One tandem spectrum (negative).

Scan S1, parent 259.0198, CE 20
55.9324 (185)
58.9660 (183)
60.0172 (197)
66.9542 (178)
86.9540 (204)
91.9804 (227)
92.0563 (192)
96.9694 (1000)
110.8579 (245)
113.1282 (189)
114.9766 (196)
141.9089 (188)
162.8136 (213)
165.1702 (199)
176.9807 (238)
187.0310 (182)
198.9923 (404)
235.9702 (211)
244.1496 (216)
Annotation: Likely inorganic or metal-containing ion. It comes off at 7.4 min.

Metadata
Sample origin: Mus musculus
MS platform: Thermo Scientific Orbitrap Fusion
Preparation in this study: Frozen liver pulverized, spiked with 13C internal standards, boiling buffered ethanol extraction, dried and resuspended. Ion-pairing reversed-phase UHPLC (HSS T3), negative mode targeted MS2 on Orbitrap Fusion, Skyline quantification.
Material: liver
Method: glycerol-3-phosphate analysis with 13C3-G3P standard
Time: 2 days
Treatment: water (control)
Genotype: wild type
Title: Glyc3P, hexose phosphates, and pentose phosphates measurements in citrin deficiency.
